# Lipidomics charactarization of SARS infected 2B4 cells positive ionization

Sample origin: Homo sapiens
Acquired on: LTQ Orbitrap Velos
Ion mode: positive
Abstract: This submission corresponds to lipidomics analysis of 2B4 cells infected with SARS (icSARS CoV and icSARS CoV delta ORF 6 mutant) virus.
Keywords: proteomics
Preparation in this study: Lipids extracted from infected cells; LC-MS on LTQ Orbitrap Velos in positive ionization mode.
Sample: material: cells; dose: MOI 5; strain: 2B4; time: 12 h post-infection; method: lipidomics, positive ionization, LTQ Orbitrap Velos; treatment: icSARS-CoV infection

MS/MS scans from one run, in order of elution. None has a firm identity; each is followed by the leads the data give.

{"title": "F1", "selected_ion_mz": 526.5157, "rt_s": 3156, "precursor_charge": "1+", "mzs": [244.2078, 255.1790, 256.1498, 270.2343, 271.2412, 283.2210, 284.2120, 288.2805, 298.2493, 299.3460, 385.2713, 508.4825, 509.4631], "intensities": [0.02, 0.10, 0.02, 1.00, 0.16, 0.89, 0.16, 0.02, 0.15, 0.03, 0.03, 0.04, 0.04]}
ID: Composition C33H68NO3+; not identified further. This scan alone may not settle the call.

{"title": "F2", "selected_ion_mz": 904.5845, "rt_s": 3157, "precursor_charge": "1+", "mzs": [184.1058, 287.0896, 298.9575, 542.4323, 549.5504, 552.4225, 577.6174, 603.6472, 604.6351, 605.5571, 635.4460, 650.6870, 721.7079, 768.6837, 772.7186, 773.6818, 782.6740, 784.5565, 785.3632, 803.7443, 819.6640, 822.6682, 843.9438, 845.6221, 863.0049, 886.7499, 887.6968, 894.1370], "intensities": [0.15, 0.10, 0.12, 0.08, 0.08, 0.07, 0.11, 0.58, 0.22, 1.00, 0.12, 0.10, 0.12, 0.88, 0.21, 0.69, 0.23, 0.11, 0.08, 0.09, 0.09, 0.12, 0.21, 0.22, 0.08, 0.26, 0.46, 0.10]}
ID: Ion formula probably C47H87NO13P+. Some main peaks are unassigned, so the spectrum may be mixed.

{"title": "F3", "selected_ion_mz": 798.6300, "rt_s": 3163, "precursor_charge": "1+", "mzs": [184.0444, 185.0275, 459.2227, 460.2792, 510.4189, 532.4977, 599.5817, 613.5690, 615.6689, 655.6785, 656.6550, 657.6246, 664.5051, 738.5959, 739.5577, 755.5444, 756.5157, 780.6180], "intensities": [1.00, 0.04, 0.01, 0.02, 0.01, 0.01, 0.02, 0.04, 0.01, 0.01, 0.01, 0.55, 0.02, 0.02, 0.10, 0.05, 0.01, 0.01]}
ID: Ion formula probably C46H89NO7P+. This scan alone may not settle the call.

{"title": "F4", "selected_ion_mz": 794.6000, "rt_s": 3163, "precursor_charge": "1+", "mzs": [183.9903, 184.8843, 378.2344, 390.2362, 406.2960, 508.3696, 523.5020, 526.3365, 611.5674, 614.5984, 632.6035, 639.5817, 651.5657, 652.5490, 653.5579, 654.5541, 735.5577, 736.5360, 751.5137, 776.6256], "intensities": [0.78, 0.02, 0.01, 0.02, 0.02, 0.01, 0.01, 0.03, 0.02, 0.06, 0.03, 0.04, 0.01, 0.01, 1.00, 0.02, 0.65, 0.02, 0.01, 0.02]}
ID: Assigned ions: 653.5579 C40H78O4P+, 639.5817 C40H80O3P+. Ion formula probably C46H85NO7P+.

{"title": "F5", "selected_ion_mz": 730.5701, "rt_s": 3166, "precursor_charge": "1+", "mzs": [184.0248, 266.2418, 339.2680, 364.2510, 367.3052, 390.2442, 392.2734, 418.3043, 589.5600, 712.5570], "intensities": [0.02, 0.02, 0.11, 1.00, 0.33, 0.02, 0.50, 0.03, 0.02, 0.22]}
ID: Ion formula probably C41H81NO7P+. This scan alone may not settle the call.

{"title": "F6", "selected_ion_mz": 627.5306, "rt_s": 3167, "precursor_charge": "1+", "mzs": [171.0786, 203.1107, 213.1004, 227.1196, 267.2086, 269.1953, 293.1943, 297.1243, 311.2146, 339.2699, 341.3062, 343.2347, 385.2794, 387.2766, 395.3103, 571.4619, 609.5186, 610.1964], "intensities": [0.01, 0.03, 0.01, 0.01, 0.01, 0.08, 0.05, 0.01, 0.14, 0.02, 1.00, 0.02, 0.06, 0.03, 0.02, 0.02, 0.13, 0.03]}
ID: Composition C41H71O4+; not identified further. This scan alone may not settle the call.

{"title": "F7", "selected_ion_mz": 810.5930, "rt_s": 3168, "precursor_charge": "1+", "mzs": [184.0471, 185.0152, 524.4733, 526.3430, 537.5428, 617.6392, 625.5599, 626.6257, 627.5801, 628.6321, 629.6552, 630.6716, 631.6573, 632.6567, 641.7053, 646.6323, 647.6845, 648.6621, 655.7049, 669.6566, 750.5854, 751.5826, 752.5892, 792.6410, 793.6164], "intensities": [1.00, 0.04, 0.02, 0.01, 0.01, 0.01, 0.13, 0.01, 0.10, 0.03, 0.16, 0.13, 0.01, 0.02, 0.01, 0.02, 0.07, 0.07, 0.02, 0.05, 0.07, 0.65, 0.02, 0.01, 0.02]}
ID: Ion formula probably C46H85NO8P+. This scan alone may not settle the call. Some main peaks are unassigned, so the spectrum may be mixed.

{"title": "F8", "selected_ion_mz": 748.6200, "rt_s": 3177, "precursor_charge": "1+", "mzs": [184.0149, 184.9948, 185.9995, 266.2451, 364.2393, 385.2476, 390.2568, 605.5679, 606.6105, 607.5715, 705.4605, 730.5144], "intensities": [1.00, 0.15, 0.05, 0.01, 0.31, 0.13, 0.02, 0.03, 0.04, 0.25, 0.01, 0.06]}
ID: Ion formula probably C42H87NO7P+. This scan alone may not settle the call.

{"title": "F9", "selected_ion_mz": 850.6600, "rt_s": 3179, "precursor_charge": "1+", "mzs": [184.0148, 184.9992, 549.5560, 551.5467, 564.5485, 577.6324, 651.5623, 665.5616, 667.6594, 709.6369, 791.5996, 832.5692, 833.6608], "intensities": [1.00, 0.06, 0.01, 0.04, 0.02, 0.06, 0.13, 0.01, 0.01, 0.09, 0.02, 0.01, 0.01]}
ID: Tentatively the lipid PC 42:3 (C50H94NO8P, [M+H-H2O]+). This scan alone may not settle the call.

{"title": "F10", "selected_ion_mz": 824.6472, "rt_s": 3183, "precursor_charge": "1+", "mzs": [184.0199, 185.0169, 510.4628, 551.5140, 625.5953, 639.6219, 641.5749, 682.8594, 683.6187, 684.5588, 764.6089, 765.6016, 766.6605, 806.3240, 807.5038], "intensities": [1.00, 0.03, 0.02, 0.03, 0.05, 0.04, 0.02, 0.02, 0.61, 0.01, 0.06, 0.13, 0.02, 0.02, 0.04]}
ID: Ion formula probably C48H91NO7P+. This scan alone may not settle the call. Some main peaks are unassigned, so the spectrum may be mixed.

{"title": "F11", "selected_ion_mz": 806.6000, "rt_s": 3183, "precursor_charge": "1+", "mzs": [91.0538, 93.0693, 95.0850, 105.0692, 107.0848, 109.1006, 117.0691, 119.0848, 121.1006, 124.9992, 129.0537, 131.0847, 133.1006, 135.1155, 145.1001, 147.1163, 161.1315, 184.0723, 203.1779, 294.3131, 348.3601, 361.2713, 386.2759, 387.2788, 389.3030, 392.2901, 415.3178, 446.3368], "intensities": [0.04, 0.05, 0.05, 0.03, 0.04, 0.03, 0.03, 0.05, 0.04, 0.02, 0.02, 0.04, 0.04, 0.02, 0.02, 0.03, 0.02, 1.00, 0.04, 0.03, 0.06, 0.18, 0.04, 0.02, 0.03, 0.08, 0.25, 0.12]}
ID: Ion formula probably C47H85NO7P+.

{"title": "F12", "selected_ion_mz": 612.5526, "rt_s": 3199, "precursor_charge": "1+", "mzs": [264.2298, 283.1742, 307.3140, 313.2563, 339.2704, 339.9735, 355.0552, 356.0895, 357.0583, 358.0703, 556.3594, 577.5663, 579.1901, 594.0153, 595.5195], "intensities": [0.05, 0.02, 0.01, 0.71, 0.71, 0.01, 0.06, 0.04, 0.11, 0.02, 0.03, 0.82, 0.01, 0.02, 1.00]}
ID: Composition C37H74NO5+; not identified further. This scan alone may not settle the call. Some main peaks are unassigned, so the spectrum may be mixed.

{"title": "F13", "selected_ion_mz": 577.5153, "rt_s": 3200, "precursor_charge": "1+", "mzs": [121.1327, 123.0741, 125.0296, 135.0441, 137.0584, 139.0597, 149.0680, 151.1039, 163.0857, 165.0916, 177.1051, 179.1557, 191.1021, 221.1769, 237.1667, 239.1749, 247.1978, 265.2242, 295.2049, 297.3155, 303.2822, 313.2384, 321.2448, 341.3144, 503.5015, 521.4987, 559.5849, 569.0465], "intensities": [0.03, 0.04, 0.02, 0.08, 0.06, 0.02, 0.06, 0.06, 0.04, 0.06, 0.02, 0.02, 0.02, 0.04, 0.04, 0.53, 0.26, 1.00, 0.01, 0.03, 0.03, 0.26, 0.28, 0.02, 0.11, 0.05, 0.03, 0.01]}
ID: Composition C37H69O4+; not identified further. This scan alone may not settle the call.

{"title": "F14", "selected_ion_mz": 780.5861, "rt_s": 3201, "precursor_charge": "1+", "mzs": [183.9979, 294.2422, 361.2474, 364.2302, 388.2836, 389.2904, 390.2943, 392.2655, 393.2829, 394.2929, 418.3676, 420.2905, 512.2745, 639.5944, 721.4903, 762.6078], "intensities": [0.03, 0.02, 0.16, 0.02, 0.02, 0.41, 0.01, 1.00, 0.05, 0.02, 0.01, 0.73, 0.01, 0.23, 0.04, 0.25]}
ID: Ion formula probably C45H83NO7P+. This scan alone may not settle the call.

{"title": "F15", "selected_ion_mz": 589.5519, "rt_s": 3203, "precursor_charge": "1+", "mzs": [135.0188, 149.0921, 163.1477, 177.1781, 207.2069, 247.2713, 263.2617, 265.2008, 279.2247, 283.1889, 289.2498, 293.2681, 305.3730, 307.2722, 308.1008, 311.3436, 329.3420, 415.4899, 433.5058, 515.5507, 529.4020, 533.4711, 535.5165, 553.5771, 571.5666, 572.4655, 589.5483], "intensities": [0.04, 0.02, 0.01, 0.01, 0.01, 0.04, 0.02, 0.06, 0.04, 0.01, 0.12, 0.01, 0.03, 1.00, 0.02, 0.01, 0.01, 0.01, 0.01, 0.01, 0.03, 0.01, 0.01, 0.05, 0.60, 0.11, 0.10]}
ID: Composition C39H73O3+; not identified further. This scan alone may not settle the call. Some main peaks are unassigned, so the spectrum may be mixed.
